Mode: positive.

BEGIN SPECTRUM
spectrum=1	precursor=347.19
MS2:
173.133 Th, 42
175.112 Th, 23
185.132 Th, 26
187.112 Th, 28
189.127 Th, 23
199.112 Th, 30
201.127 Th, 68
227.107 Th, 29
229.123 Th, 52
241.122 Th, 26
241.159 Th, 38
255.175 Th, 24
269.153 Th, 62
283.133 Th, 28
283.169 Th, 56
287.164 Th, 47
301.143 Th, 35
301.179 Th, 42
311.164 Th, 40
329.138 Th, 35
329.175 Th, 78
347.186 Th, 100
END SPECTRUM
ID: Likely calcium adduct ion: CaC16H34NO2Cl+. tR 6.7 min.

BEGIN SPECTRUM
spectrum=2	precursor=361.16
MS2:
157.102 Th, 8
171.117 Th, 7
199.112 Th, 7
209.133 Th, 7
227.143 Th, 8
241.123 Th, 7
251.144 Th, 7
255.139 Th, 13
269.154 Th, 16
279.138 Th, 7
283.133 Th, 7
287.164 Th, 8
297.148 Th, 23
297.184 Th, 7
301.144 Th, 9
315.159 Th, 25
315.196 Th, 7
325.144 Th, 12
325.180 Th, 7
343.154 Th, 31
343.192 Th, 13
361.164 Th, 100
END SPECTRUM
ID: Small ions: 171.117 C13H15+. tR 6.7 min.

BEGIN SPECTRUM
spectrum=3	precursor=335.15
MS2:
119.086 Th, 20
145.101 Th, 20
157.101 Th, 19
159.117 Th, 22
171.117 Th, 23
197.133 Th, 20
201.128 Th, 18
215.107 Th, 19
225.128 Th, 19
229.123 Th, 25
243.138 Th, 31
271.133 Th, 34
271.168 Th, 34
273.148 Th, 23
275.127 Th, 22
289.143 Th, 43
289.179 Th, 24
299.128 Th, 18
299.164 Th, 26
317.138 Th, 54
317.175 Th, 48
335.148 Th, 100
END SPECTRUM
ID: Small ions: 171.117 C13H15+, 159.117 C12H15+, 145.101 C11H13+, 119.086 C9H11+. tR 6.6 min.

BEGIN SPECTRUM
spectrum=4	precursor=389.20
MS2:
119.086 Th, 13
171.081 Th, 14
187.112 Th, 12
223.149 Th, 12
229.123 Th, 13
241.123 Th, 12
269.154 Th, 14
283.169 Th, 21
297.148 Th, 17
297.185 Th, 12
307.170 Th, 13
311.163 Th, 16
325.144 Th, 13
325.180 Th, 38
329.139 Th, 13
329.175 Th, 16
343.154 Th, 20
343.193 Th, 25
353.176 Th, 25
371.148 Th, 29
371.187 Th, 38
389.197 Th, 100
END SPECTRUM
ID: Reads as metal adduct ion. tR 6.7 min.

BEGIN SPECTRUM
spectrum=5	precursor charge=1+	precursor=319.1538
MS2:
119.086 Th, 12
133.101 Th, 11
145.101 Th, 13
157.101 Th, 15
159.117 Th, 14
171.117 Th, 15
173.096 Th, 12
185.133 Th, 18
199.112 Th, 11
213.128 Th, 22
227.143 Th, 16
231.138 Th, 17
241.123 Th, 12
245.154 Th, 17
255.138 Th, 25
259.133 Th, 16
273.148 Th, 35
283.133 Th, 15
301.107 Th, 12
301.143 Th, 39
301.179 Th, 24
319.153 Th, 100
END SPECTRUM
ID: Small ions: 171.117 C13H15+, 159.117 C12H15+, 145.101 C11H13+, 133.101 C10H13+, 119.086 C9H11+. tR 6.7 min.

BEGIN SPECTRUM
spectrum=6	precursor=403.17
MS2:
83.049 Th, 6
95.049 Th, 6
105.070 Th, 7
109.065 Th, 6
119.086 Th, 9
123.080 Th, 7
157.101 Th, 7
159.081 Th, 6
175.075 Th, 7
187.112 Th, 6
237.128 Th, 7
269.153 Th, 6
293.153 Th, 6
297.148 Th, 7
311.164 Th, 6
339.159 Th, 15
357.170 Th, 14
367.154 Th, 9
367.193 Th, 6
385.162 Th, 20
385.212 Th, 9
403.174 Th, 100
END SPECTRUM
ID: Likely calcium adduct ion: CaC17H33NO5S+. tR 6.5 min.

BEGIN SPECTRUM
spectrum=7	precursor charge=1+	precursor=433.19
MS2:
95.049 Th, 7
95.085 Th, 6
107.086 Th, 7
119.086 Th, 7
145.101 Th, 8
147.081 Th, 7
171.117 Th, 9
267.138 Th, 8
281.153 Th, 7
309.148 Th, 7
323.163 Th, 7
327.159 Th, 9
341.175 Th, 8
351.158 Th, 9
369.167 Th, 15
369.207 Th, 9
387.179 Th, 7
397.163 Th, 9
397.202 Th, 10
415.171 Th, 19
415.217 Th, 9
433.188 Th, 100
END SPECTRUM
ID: Small ions: 171.117 C13H15+, 145.101 C11H13+, 119.086 C9H11+, 107.086 C8H11+, 95.085 C7H11+, 95.049 C6H7O+. tR 6.7 min.

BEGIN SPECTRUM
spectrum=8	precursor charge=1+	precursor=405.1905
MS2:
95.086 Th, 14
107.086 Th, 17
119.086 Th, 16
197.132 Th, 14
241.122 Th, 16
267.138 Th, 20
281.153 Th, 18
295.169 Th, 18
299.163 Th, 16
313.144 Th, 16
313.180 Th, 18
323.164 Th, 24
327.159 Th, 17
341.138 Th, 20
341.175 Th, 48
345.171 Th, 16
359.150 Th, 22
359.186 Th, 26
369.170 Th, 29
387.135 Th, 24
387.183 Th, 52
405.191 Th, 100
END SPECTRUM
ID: Small ions: 119.086 C9H11+, 107.086 C8H11+, 95.086 C7H11+. tR 6.5 min.

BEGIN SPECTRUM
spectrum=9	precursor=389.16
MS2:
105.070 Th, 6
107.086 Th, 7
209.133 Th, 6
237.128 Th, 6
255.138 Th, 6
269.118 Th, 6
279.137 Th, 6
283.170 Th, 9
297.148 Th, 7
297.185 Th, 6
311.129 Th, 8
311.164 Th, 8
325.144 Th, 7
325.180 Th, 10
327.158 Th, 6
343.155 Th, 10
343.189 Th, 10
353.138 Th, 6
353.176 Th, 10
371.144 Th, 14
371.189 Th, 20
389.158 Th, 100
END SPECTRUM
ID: Small ions: 107.086 C8H11+, 105.070 C8H9+. tR 6.5 min.

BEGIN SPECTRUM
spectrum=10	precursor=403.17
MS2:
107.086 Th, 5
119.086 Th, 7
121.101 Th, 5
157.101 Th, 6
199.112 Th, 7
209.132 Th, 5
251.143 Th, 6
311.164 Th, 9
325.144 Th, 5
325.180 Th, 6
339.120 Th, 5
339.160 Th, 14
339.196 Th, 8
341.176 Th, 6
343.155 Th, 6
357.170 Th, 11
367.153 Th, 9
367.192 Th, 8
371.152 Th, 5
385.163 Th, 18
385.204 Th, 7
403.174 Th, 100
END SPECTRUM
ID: Likely calcium adduct ion: CaC17H33NO5S+. tR 6.6 min.

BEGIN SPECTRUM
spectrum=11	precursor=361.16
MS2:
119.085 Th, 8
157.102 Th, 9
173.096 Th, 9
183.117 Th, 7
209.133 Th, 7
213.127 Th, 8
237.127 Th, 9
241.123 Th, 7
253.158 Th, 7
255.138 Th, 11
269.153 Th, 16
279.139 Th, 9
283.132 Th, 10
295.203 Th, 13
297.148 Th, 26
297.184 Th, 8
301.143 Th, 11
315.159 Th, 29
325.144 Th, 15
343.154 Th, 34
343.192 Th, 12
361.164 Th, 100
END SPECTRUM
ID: Small ions: 119.085 C9H11+. tR 6.6 min.

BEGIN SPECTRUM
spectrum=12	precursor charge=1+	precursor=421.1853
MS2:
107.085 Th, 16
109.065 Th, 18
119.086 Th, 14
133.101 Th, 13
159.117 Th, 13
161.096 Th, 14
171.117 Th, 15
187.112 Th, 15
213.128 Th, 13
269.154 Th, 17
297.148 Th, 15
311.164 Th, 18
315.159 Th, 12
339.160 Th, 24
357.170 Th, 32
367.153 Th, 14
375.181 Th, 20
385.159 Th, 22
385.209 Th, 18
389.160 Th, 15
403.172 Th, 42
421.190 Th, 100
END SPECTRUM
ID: Small ions: 171.117 C13H15+, 159.117 C12H15+, 133.101 C10H13+, 119.086 C9H11+, 109.065 C7H9O+, 107.085 C8H11+. tR 6.7 min.

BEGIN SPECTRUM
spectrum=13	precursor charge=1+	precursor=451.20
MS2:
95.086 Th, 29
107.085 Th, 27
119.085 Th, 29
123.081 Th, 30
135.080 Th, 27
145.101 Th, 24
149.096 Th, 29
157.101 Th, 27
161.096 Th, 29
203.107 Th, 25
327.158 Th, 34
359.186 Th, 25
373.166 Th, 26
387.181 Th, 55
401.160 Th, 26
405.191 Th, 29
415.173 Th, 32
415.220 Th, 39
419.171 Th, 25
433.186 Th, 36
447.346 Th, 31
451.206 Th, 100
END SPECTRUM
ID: Small ions: 161.096 C11H13O+, 149.096 C10H13O+, 145.101 C11H13+, 135.080 C9H11O+, 123.081 C8H11O+, 119.085 C9H11+, 107.085 C8H11+, 95.086 C7H11+. tR 6.7 min.

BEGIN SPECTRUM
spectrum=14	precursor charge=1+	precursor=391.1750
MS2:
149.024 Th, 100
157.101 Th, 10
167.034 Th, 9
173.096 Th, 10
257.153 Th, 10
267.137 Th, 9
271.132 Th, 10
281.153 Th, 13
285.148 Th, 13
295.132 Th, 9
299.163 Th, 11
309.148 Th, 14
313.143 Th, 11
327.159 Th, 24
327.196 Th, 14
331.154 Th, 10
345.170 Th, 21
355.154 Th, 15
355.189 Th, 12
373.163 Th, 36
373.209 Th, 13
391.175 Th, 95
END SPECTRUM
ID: No annotation. tR 6.6 min.

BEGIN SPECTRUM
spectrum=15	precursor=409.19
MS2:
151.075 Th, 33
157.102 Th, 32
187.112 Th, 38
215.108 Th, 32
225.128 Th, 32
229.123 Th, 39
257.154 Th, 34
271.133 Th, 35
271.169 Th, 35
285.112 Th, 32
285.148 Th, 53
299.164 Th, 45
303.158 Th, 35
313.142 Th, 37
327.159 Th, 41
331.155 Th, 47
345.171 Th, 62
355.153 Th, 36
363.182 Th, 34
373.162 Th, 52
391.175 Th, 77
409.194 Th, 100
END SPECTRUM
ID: Likely calcium adduct ion: CaC17H36NO5Cl+. tR 6.7 min.

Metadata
Source given for the study: environmental samples
Instrument: Q Exactive
Preparation in this study: Seawater extracted by PPL solid-phase extraction, eluted with 100% methanol; reverse-phase C18 LC-MS/MS on a Q Exactive in positive electrospray mode.
Sample: extract: PPL solid-phase extraction, methanol elution; latitude and longitude as deposited: 34.85 N, 121.46 W; method: C18 reverse phase, positive ESI, Q Exactive; material: seawater dissolved organic matter
Dataset: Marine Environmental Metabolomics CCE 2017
